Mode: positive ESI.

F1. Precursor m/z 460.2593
{119.085|79[C9H11+] 303.148|324[C20H19N2O+] 304.152|71 319.143|252[C20H19N2O2+] 333.160|62[C21H21N2O2+] 344.176|67[C22H22N3O+] 412.201|67[C26H26N3O2+ loss of C2H8O] 428.233|1000[C27H30N3O2+ loss of CH4O] 429.236|347 460.259|896[precursor]}
Interpretation: Tentative composition C28H34N3O3+. Estimated probability 0.63. Elutes at 30.2 min.

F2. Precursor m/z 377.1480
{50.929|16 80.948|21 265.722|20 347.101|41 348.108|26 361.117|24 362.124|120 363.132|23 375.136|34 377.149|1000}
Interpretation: Tentative composition C22H21N2O4+. Possibly formed in the source. Elutes at 30.2 min.

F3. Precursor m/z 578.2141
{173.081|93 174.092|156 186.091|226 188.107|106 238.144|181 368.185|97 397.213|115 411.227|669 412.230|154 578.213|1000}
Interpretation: No formula scored well. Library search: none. Elutes at 30.2 min.

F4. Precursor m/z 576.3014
{111.044|237[C6H7O2+] 155.070|440[C8H11O3+] 173.081|809[C8H13O4+] 174.093|160 186.091|273[C12H12NO+] 238.144|235[C13H20NO3+] 345.154|165[C16H25O8+] 411.228|1000 559.274|668[C27H43O12+ loss of NH3] 560.276|173}
Interpretation: Tentative composition C27H46NO12+. Estimated probability 0.57. Elutes at 30.2 min.

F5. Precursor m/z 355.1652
{279.112|50[C17H15N2O2+ loss of C3H8O2] 280.119|32 295.144|1000[C18H19N2O2+ loss of C2H4O2] 296.147|226 355.165|323[precursor]}
Interpretation: Tentative composition C20H23N2O4+. Estimated probability 0.63. Elutes at 30.3 min.

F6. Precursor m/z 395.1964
{174.091|152[C11H12NO+] 200.107|47[C13H14NO+] 227.117|83[C14H15N2O+] 279.148|81[C18H19N2O+] 281.165|55[C18H21N2O+] 380.172|131[C22H24N2O4+•] 380.690|88 381.181|98[C22H25N2O4+ loss of CH2] 393.185|68 395.197|1000[precursor]}
Interpretation: Likely formula C23H26N2O4 ([M+H]+, ion C23H27N2O4+). Estimated probability 0.82. Elutes at 30.1 min.

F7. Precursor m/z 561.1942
{155.071|118[C8H11O3+] 163.039|88[C9H7O3+] 183.063|44[C7H12NaO4+] 187.097|85[C9H15O4+] 207.065|400[C11H11O4+] 208.069|50 375.105|175[C17H20NaO8+] 381.152|100[C17H26NaO8+] 401.120|81[C19H22NaO8+] 561.193|1000[precursor]}
Interpretation: Tentative composition C26H34NaO12+. Estimated probability 0.66. Elutes at 30.2 min.

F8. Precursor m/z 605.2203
{111.044|30[C6H7O2+] 155.071|84[C8H11O3+] 163.039|49[C9H7O3+] 187.097|57[C9H15O4+] 207.064|144[C11H11O4+] 419.131|165[C19H24NaO9+] 420.140|41 425.180|61 445.148|79 605.220|1000[precursor]}
Interpretation: Tentative composition C28H38NaO13+. Estimated probability 0.66. Elutes at 30.1 min.

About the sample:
Species: Mitragyna speciosa
Mass spectrometer: Q Exactive Plus
Strain: red vein
Material: leaf
Method: positive mode, Q Exactive Plus
Data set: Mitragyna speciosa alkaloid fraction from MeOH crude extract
Tags: Natural Product
